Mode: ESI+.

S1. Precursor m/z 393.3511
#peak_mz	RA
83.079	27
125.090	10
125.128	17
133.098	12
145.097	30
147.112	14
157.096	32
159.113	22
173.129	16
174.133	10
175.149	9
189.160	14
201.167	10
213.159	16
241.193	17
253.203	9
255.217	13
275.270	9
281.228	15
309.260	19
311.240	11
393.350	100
Tentative composition C29H45+. Some main peaks are unassigned, so the spectrum may be mixed. Observed at 345 s.

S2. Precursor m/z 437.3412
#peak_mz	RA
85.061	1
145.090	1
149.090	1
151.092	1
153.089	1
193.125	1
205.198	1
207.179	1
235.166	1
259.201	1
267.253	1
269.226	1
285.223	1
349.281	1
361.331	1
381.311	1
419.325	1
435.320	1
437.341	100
Tentative composition C30H45O2+. A better scan would help confirm this. Observed at 345 s.

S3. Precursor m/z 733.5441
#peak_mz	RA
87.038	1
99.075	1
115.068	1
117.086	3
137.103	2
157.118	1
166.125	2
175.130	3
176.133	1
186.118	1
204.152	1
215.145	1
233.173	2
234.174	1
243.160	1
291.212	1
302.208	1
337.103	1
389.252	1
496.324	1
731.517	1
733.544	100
Tentative composition C38H78NaO11+. This ion alone may not settle the call. Observed at 360 s.

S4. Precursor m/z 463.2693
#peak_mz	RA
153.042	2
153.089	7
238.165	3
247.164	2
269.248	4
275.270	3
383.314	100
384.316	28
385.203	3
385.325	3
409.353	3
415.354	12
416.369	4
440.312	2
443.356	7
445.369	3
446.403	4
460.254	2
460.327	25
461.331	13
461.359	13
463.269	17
Tentatively 2-[2-(2-pentadecoxyethoxy)ethoxy]ethyl hydrogen sulfate, CCCCCCCCCCCCCCCOCCOCCOCCOS(=O)(=O)O or a related isomer (C21H44O7S, [M+Na]+). A better scan would help confirm this. Estimated probability 0.54. Observed at 343 s.
Chance of each structure for C21H44O7S [M+Na]+: 2-[2-(2-pentadecoxyethoxy)ethoxy]ethyl hydrogen sulfate, CCCCCCCCCCCCCCCOCCOCCOCCOS(=O)(=O)O (54%); not listed (46%)
Annotated peaks: 463.269 = C21H44NaO7S+ precursor; 383.314 = C21H44NaO4+ (SO3 lost); 269.248 = C17H33O2+

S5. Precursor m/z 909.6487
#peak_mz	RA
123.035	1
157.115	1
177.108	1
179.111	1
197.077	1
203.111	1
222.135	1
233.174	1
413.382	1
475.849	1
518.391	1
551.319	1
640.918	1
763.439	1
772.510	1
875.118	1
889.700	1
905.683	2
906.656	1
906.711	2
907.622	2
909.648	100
Tentative composition C46H94NaO15+. This ion alone may not settle the call. Observed at 357 s.

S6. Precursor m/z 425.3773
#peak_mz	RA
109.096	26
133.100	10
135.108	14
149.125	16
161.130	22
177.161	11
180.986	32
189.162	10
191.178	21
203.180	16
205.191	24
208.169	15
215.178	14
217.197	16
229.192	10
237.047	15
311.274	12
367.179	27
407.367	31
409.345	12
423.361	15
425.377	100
Tentative composition C30H49O+. Observed at 352 s.

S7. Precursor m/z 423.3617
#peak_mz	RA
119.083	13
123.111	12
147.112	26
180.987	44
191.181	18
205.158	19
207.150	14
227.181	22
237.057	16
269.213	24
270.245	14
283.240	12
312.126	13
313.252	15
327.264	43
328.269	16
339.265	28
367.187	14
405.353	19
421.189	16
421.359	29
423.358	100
Tentative composition C30H47O+. A better scan would help confirm this. Observed at 361 s.

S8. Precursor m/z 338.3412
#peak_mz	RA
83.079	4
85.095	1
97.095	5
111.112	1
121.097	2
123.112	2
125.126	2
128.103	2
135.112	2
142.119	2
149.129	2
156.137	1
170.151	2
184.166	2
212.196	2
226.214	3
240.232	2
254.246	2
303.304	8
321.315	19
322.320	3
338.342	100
A weak lead: FA 22:1 amide, C22H43NO, [M+H]+. Estimated probability 0.58. Observed at 357 s.
Annotated peaks: 338.342 = C22H44NO+ precursor; 321.315 = C22H41O+ (NH3 lost); 303.304 = C22H39+ (H2O + NH3 lost); 254.246 = C16H32NO+ (C6H12 lost); 240.232 = C15H30NO+ (C7H14 lost); 226.214 = C14H28NO+; 156.137 = C9H18NO+

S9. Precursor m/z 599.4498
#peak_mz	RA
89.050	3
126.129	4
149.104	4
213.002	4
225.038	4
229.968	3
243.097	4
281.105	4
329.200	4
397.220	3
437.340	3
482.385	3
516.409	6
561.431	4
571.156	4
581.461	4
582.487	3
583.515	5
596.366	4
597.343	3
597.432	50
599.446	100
Tentative composition C32H64NaO8+. This ion alone may not settle the call. Observed at 344 s.

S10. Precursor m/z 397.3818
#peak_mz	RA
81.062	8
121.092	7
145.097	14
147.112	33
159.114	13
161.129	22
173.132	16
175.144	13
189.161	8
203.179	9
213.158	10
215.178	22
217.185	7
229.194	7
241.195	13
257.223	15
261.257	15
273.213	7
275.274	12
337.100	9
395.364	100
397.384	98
Tentative composition C29H49+. A better scan would help confirm this. Observed at 358 s.

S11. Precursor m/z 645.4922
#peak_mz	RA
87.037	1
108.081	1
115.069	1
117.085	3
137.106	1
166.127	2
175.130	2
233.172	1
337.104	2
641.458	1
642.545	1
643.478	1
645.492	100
The ion is C34H70NaO9+. This ion alone may not settle the call. Observed at 363 s.

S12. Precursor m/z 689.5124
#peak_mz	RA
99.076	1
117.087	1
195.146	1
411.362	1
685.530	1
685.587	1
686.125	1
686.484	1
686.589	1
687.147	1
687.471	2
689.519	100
Tentative composition C36H74NaO10+. This ion alone may not settle the call. Observed at 362 s.

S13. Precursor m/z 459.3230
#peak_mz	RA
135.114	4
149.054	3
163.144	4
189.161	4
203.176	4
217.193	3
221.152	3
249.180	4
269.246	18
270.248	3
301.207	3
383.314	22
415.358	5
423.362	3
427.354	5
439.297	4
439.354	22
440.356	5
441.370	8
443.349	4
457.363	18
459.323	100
Tentative composition C30H44NaO2+. This ion alone may not settle the call. Observed at 345 s.

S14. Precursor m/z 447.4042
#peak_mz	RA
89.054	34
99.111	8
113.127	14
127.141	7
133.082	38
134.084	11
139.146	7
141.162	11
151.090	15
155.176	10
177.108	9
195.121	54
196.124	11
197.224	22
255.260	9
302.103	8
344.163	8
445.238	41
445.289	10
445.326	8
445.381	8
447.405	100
Likely formula C26H54O5 ([M+H]+, ion C26H55O5+). Observed at 366 s.

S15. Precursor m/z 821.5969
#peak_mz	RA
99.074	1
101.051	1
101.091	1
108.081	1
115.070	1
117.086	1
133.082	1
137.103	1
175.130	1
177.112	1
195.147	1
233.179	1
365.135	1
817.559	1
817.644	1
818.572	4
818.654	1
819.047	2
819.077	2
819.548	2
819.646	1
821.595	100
Tentative composition C42H86NaO13+. This ion alone may not settle the call. Observed at 359 s.

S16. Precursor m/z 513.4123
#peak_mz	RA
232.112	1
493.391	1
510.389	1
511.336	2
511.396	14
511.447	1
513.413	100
Tentative composition C28H58NaO6+. This ion alone may not settle the call. Observed at 366 s.

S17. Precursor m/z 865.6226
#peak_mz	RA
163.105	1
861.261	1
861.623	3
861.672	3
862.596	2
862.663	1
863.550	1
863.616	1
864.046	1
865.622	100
Tentative composition C44H90NaO14+. This ion alone may not settle the call. Observed at 358 s.

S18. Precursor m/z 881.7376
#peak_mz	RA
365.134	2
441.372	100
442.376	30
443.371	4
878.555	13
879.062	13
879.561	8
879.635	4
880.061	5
Tentative composition C60H97O4+. Class: Prenol lipids. Estimated probability 0.79. Observed at 348 s.
Annotated peaks: 441.372 = C30H49O2+

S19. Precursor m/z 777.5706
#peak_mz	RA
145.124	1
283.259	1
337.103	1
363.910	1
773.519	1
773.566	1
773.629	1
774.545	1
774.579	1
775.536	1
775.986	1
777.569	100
Tentative composition C40H82NaO12+. This ion alone may not settle the call. Observed at 360 s.

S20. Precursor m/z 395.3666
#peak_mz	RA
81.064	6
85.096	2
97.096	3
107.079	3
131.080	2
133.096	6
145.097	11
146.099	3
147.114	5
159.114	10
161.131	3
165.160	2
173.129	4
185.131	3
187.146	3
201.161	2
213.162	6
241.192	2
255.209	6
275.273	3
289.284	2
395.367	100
Tentative composition C29H47+. Observed at 359 s.

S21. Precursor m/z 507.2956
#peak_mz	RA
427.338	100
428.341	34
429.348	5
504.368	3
Tentatively CCCCCCCCCCCCCCCOCCOCCOCCOCCOS(=O)(=O)O or a related isomer (C23H48O8S, [M+Na]+). Class: Organic sulfuric acids and derivatives. Estimated probability 0.68. Observed at 350 s.
Chance of each structure for C23H48O8S [M+Na]+: CCCCCCCCCCCCCCCOCCOCCOCCOCCOS(=O)(=O)O (68%); not listed (32%)
Annotated peaks: 427.338 = C23H48NaO5+ (SO3 lost)

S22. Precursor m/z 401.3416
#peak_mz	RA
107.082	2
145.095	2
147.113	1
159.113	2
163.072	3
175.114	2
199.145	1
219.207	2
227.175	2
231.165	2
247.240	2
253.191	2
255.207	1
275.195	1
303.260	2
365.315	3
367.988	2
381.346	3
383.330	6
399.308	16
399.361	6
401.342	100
Tentative composition C27H45O2+. Observed at 348 s.

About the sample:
Sample origin: Homo sapiens
MS platform: maXis
Run details: material: skin; clinical group: healthy
Dataset: DrugMetabolism
